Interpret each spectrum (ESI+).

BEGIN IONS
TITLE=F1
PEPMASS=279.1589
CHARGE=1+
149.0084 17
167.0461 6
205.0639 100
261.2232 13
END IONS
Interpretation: Ion formula C16H23O4+; adduct and structure open. A better scan would help confirm this. Some main peaks are unassigned, so the spectrum may be mixed. Retention time: 1478 s.

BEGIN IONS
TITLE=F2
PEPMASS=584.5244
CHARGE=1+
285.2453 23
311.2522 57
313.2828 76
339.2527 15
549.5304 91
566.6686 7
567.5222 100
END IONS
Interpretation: Best ion formula, uncertain: C35H70NO5+. Some main peaks are unassigned, so the spectrum may be mixed. Retention time: 1337 s.

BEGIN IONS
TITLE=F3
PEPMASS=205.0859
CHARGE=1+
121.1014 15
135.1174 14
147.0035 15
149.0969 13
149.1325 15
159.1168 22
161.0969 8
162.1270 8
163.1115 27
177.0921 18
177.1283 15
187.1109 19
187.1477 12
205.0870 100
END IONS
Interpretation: Best ion formula, uncertain: C12H13O3+. A better scan would help confirm this. Retention time: 1489 s.

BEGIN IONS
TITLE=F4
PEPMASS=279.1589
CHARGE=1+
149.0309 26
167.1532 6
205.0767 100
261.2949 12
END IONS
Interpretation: Ion formula C16H23O4+; adduct and structure open. A better scan would help confirm this. Some main peaks are unassigned, so the spectrum may be mixed. Retention time: 1450 s.

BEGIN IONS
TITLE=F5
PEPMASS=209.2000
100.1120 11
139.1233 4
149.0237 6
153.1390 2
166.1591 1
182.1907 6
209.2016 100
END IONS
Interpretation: C13H25N2+; most likely C13H24N2 as [M+H]+. No structure assigned. Retention time: 1467 s.
Assigned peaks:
- 100.1120: C6H14N+ (loss of C7H11N)
- 139.1233: C8H15N2+ (loss of C5H10)
- 153.1390: C9H17N2+ (loss of C4H8)
- 166.1591: C11H20N+ (loss of C2H5N)
- 182.1907: C12H24N+ (loss of HCN)
- 209.2016: C13H25N2+ (precursor)

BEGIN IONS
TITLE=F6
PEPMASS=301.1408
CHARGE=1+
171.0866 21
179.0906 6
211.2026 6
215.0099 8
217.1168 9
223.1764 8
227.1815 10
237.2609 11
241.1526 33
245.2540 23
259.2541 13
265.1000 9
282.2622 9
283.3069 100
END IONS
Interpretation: Best ion formula, uncertain: C16H22NaO4+. A better scan would help confirm this. Some main peaks are unassigned, so the spectrum may be mixed. Retention time: 1492 s.

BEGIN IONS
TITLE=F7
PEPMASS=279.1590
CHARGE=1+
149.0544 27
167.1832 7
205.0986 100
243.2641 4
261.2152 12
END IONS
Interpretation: Ion formula C16H23O4+; adduct and structure open. A better scan would help confirm this. Some main peaks are unassigned, so the spectrum may be mixed. Retention time: 1391 s.

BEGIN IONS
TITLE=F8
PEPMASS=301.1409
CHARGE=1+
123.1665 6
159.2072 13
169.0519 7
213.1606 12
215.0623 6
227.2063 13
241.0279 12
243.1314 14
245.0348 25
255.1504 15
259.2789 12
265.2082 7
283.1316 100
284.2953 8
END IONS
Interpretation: Best ion formula, uncertain: C16H22NaO4+. Retention time: 1349 s.

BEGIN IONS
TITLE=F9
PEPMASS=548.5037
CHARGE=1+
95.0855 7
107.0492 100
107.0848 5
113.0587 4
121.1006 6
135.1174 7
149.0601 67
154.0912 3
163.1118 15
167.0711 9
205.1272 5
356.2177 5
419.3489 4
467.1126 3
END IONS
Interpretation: Likely Irganox 1076, CCCCCCCCCCCCCCCCCCOC(=O)CCc1cc(C(C)(C)C)c(O)c(C(C)(C)C)c1 or a close isomer (C35H62O3, [M+NH4]+). Class: Fatty Acyls. Retention time: 1411 s.
Candidates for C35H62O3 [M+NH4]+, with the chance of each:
- Irganox 1076, CCCCCCCCCCCCCCCCCCOC(=O)CCc1cc(C(C)(C)C)c(O)c(C(C)(C)C)c1, p=0.80
- none of these, p=0.20
Assigned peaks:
- 95.0855: C7H11+
- 107.0492: C7H7O+
- 107.0848: C8H11+
- 121.1006: C9H13+
- 135.1174: C10H15+
- 149.0601: C9H9O2+
- 163.1118: C11H15O+
- 167.0711: C9H11O3+

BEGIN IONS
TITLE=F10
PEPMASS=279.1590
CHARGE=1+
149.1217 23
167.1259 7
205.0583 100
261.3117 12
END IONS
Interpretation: Best ion formula, uncertain: C16H23O4+. A better scan would help confirm this. Some main peaks are unassigned, so the spectrum may be mixed. Retention time: 1362 s.

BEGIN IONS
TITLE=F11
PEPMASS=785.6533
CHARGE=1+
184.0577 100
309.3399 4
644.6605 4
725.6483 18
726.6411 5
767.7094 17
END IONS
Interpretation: Best ion formula, uncertain: C45H90N2O6P+. Some main peaks are unassigned, so the spectrum may be mixed. Retention time: 1366 s.

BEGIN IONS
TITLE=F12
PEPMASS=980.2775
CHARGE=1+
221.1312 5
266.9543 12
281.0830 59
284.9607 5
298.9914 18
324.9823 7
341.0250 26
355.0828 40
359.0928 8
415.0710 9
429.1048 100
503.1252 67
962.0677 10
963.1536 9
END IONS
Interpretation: Reads as siloxane background ion. A better scan would help confirm this. Retention time: 1496 s.

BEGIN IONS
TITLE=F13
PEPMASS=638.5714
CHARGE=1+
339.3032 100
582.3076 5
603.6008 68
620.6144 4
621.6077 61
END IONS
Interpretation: Ion formula C39H76NO5+; adduct and structure open. A better scan would help confirm this. Some main peaks are unassigned, so the spectrum may be mixed. Retention time: 1409 s.

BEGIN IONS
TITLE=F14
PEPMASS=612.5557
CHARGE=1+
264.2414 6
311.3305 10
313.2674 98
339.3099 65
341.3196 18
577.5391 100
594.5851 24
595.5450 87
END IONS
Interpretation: Best ion formula, uncertain: C37H74NO5+. Some main peaks are unassigned, so the spectrum may be mixed. Retention time: 1414 s.

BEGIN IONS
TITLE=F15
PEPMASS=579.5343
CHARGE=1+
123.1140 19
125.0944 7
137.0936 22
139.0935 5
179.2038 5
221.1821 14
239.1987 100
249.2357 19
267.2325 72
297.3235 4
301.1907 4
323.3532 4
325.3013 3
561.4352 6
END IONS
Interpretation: Best ion formula, uncertain: C37H71O4+. Retention time: 1461 s.

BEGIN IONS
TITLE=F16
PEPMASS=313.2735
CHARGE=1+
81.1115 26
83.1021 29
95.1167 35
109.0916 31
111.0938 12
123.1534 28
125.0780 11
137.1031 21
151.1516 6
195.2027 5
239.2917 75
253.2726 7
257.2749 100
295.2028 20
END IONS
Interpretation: Ion formula C19H37O3+; adduct and structure open. A better scan would help confirm this. Some main peaks are unassigned, so the spectrum may be mixed. Retention time: 1412 s.

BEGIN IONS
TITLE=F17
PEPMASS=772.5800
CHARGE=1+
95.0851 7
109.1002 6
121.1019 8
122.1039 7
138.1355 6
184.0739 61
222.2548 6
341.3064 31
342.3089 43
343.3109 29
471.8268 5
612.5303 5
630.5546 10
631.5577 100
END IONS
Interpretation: By mass alone: 121.1019 C9H13+, 95.0851 C7H11+. Formula: undetermined. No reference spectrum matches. Retention time: 1338 s.

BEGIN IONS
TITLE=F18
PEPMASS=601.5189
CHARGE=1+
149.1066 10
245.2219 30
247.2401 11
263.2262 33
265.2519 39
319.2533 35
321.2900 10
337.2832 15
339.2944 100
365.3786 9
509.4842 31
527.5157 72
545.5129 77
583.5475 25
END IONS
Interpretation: Best ion formula, uncertain: C39H69O4+. Some main peaks are unassigned, so the spectrum may be mixed. Retention time: 1360 s.

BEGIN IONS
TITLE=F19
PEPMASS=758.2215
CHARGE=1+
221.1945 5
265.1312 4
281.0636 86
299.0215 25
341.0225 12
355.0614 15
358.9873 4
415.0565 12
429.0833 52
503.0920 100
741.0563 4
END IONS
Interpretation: Reads as siloxane background ion. A better scan would help confirm this. Retention time: 1382 s.

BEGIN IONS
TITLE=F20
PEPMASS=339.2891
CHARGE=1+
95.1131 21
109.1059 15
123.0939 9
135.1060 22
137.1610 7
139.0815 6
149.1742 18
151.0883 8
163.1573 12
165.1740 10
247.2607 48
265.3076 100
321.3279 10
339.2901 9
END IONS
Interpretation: Best ion formula, uncertain: C21H39O3+. A better scan would help confirm this. Some main peaks are unassigned, so the spectrum may be mixed. Retention time: 1413 s.

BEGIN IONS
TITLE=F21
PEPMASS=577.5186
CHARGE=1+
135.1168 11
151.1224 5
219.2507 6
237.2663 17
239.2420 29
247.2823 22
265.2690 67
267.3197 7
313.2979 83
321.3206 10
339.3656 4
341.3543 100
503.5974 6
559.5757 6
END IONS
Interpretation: Ion formula C37H69O4+; adduct and structure open. A better scan would help confirm this. Some main peaks are unassigned, so the spectrum may be mixed. Retention time: 1414 s.

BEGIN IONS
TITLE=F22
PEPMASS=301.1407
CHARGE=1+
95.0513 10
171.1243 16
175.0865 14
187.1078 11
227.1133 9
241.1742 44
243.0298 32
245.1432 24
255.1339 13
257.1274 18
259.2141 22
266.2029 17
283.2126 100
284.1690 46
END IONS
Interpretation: Best ion formula, uncertain: C16H22NaO4+. A better scan would help confirm this. Some main peaks are unassigned, so the spectrum may be mixed. Retention time: 1435 s.

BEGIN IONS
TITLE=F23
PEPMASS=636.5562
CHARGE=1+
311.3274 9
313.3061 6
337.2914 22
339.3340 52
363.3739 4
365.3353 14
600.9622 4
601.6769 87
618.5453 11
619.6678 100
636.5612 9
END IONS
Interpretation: Ion formula C39H74NO5+; adduct and structure open. A better scan would help confirm this. Some main peaks are unassigned, so the spectrum may be mixed. Retention time: 1369 s.

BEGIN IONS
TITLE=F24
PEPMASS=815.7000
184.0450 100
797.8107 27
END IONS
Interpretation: Best ion formula, uncertain: C47H96N2O6P+. Retention time: 1482 s.

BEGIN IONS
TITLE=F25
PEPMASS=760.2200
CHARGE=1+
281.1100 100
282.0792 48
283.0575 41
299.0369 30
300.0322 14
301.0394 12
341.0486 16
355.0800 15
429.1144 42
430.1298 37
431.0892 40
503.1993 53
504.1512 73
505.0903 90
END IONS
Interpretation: Reads as siloxane background ion. A better scan would help confirm this. Retention time: 1372 s.

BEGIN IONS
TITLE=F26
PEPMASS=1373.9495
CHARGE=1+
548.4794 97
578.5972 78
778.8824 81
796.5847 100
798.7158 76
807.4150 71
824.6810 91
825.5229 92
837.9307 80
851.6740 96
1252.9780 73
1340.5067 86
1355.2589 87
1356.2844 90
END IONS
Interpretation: Best ion formula, uncertain: C75H139O17P2+. This ion alone may not settle the call. Some main peaks are unassigned, so the spectrum may be mixed. Retention time: 1469 s.

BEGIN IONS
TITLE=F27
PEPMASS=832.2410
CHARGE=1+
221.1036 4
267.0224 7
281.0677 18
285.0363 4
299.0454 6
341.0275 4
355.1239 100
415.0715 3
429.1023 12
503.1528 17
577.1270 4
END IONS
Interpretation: Reads as siloxane background ion. A better scan would help confirm this. Retention time: 1419 s.

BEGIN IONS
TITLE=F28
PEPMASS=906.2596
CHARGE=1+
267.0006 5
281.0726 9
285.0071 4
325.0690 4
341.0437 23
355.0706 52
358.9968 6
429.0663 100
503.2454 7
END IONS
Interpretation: Reads as siloxane background ion. A better scan would help confirm this. Retention time: 1456 s.

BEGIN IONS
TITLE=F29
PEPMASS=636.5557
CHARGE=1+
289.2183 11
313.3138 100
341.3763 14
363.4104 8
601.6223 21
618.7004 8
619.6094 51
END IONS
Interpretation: Best ion formula, uncertain: C39H74NO5+. A better scan would help confirm this. Some main peaks are unassigned, so the spectrum may be mixed. Retention time: 1393 s.

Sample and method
Species: Homo sapiens
Acquired on: LTQ Orbitrap Velos
Study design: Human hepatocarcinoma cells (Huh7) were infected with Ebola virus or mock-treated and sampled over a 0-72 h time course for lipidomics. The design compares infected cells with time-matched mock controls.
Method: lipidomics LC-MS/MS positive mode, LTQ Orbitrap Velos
Extract: chloroform/methanol lipid phase (MPLEx)
Time: 0 h
Material: hepatocarcinoma cell line cells
Treatment: mock infection (no virus)
Dataset: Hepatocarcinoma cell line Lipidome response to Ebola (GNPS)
